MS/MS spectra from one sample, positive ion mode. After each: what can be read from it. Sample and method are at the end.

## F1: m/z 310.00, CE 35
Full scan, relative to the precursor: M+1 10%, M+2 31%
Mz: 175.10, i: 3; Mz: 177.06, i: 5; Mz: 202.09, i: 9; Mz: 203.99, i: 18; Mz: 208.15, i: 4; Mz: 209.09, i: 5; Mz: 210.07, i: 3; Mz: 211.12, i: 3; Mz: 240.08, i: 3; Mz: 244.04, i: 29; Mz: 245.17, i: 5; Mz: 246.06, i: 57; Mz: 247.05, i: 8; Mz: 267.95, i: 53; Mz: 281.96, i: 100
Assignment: Reads as inorganic or metal-containing ion. A better scan would help confirm this. (p = 0.78). Elutes at 55.8 min.

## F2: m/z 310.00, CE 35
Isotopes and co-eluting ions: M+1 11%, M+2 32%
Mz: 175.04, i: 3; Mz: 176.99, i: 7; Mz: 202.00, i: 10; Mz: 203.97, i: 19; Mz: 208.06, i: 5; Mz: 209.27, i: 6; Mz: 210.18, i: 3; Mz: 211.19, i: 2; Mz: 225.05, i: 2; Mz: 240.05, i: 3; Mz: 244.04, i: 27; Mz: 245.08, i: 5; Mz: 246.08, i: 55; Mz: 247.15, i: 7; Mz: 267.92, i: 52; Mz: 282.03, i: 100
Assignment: Reads as inorganic or metal-containing ion. A better scan would help confirm this. (p = 0.78). Elutes at 55.9 min.

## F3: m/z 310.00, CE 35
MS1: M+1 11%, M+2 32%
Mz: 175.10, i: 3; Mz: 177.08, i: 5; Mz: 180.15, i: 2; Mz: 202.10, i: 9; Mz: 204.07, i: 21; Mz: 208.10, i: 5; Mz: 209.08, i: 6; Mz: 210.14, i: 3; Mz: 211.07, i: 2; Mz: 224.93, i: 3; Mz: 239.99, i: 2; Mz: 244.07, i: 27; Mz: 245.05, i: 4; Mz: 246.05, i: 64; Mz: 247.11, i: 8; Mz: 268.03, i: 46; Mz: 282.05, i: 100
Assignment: Reads as inorganic or metal-containing ion. A better scan would help confirm this. (p = 0.78). Elutes at 55.7 min.

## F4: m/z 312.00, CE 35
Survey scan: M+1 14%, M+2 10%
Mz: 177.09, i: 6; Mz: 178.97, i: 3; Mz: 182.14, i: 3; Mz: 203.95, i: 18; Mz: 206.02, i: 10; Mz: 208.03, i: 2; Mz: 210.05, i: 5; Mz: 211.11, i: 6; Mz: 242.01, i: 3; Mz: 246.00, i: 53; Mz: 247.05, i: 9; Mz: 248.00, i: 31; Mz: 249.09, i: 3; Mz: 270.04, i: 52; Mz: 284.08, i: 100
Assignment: Reads as inorganic or metal-containing ion. A better scan would help confirm this. (p = 0.78). Elutes at 55.7 min.

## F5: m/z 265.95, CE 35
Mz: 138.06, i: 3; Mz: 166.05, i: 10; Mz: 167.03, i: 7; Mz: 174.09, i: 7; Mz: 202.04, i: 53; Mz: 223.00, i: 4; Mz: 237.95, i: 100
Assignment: Reads as inorganic or metal-containing ion. A better scan would help confirm this. (p = 0.78). Elutes at 55.7 min.

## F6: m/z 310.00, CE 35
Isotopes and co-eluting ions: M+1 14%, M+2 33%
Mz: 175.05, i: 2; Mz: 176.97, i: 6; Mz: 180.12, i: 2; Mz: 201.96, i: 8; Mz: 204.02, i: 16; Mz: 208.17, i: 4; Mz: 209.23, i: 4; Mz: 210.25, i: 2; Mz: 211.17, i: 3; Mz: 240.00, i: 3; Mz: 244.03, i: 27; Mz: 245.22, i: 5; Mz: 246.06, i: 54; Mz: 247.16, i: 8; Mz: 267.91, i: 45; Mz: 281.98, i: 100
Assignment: Reads as inorganic or metal-containing ion. (p = 0.80). Elutes at 55.7 min.

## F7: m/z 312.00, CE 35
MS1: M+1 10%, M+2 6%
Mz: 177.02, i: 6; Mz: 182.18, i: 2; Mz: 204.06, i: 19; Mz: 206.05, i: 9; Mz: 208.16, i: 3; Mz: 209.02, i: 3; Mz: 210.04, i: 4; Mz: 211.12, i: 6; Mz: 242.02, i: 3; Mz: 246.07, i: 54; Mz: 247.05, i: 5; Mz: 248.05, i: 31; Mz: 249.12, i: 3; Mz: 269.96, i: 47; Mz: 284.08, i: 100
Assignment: Reads as inorganic or metal-containing ion. A better scan would help confirm this. (p = 0.78). Elutes at 55.9 min.

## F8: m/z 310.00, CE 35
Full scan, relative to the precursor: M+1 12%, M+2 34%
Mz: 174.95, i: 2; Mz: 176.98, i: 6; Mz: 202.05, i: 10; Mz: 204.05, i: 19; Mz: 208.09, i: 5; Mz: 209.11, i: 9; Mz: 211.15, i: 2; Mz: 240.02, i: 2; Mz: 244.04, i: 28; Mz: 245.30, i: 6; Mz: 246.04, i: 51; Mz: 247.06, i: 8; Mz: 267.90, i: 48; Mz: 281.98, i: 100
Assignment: Reads as inorganic or metal-containing ion. (p = 0.80). Elutes at 55.8 min.

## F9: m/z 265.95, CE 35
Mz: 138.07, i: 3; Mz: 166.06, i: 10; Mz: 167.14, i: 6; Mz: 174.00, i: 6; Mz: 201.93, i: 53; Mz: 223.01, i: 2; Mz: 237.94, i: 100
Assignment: Reads as inorganic or metal-containing ion. (p = 0.80). Elutes at 55.7 min.

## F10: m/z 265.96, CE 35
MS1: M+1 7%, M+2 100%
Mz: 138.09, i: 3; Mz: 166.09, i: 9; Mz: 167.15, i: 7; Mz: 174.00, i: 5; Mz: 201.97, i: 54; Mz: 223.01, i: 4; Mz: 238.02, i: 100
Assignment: Reads as inorganic or metal-containing ion. A better scan would help confirm this. (p = 0.78). Elutes at 55.7 min.

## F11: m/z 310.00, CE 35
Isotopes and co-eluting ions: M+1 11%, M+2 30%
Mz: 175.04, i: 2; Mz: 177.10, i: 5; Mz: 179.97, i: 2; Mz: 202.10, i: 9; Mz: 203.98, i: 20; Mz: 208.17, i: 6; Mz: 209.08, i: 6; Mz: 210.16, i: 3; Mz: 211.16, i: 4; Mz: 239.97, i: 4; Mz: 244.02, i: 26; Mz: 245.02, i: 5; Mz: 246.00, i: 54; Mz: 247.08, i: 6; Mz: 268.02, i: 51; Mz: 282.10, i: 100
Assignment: Reads as inorganic or metal-containing ion. A better scan would help confirm this. (p = 0.78). Elutes at 55.9 min.

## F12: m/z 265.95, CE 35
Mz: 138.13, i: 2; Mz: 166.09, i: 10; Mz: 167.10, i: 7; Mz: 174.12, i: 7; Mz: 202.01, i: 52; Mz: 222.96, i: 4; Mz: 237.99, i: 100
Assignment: Reads as inorganic or metal-containing ion. A better scan would help confirm this. (p = 0.78). Elutes at 55.8 min.

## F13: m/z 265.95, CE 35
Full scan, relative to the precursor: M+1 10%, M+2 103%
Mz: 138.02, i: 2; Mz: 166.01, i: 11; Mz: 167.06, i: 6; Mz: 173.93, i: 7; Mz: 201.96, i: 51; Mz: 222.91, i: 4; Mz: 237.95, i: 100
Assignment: Reads as inorganic or metal-containing ion. A better scan would help confirm this. (p = 0.78). Elutes at 55.9 min.

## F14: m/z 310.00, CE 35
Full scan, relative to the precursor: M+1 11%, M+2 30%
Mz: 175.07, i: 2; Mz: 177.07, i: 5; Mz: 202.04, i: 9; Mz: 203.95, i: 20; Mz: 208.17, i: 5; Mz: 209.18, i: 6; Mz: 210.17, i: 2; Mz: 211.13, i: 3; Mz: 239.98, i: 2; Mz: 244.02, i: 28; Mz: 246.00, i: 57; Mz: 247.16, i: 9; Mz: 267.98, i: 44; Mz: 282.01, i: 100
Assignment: Reads as inorganic or metal-containing ion. A better scan would help confirm this. (p = 0.78). Elutes at 55.7 min.

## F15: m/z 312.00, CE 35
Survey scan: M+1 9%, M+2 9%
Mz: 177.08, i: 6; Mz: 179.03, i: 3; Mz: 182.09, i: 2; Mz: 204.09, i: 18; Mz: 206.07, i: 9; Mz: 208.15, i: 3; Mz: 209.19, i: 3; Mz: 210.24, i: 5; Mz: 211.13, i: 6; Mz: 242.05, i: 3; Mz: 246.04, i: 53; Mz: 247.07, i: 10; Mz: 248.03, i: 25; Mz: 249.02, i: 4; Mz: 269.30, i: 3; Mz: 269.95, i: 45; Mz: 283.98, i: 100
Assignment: Reads as inorganic or metal-containing ion. A better scan would help confirm this. (p = 0.78). Elutes at 55.8 min.

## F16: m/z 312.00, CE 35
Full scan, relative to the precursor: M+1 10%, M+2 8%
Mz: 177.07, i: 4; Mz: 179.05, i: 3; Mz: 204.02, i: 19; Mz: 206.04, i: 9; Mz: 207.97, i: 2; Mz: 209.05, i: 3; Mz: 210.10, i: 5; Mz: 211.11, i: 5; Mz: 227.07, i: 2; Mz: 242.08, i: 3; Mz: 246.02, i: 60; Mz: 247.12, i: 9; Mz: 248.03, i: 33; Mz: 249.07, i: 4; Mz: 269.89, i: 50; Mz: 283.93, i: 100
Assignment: Reads as inorganic or metal-containing ion. A better scan would help confirm this. (p = 0.78). Elutes at 55.7 min.

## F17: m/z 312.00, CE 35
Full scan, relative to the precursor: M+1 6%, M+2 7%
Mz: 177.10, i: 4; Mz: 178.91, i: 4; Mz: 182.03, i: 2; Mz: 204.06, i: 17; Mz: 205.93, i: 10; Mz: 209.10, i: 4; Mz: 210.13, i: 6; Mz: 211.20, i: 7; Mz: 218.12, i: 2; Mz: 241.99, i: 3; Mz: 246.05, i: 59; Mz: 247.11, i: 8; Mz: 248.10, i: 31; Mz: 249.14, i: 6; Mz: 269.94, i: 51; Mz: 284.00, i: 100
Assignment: Reads as inorganic or metal-containing ion. A better scan would help confirm this. (p = 0.78). Elutes at 55.7 min.

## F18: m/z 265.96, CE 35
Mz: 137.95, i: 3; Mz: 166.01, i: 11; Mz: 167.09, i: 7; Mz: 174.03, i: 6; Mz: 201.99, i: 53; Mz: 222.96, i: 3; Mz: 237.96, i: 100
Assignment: Reads as inorganic or metal-containing ion. A better scan would help confirm this. (p = 0.78). Elutes at 55.8 min.

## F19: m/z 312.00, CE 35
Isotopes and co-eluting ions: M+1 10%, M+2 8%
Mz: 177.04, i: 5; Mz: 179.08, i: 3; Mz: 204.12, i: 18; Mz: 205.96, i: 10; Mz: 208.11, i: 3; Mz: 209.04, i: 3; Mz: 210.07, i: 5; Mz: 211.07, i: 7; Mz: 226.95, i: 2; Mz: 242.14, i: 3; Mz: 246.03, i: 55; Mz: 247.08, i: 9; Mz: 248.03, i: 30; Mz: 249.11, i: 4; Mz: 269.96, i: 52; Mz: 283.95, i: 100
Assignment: Reads as inorganic or metal-containing ion. A better scan would help confirm this. (p = 0.78). Elutes at 55.9 min.

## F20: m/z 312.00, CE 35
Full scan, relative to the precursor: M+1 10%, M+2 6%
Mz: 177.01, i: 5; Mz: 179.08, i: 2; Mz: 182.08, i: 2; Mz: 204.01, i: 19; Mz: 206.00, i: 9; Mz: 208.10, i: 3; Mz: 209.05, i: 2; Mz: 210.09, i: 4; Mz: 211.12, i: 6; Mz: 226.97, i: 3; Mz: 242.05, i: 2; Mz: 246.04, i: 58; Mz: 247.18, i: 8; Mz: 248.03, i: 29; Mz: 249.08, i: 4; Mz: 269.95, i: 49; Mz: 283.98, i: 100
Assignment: Reads as inorganic or metal-containing ion. A better scan would help confirm this. (p = 0.78). Elutes at 55.8 min.

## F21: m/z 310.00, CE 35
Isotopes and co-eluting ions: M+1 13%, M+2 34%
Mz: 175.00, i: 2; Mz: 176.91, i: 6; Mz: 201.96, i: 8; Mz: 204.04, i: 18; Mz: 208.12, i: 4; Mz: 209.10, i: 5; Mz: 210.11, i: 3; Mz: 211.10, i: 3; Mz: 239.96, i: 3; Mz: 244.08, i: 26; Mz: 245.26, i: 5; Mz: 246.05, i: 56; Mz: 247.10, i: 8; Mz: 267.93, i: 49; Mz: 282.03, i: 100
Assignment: Reads as inorganic or metal-containing ion. A better scan would help confirm this. (p = 0.78). Elutes at 55.8 min.

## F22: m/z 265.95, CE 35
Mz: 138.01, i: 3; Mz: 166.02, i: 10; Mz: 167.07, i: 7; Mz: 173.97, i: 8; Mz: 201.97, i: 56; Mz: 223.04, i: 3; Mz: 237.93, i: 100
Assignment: Reads as inorganic or metal-containing ion. (p = 0.80). Elutes at 55.8 min.

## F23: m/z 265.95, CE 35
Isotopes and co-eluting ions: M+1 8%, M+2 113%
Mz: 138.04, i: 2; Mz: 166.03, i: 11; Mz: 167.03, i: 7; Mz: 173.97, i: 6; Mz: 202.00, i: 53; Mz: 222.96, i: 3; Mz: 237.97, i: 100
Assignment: Reads as inorganic or metal-containing ion. A better scan would help confirm this. (p = 0.78). Elutes at 55.8 min.

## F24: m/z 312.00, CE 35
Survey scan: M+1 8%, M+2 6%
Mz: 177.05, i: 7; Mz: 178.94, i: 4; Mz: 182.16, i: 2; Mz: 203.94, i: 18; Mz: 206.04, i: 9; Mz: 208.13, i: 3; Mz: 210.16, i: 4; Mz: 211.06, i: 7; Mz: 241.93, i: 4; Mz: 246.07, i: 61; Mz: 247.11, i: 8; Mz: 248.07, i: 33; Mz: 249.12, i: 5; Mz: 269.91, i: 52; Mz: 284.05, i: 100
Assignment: Reads as inorganic or metal-containing ion. A better scan would help confirm this. (p = 0.78). Elutes at 55.8 min.

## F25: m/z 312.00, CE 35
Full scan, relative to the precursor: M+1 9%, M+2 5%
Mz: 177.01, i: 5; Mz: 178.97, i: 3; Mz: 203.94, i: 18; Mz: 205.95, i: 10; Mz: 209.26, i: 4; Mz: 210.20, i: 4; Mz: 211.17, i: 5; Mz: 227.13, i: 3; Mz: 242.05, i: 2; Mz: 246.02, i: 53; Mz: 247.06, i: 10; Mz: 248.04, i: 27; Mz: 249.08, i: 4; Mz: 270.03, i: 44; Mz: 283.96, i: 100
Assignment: Reads as inorganic or metal-containing ion. A better scan would help confirm this. (p = 0.78). Elutes at 55.8 min.

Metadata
Listed for the study as a whole: Solanum lycopersicum, Solanum peruvianum, Solanum pennellii, Solanum galapagense
MS platform: LTQ-FT (Thermo Fisher Scientific)
Run details: organism: Solanum lycopersicum; tissue: fruit; cultivar: Micro-Tom
Title: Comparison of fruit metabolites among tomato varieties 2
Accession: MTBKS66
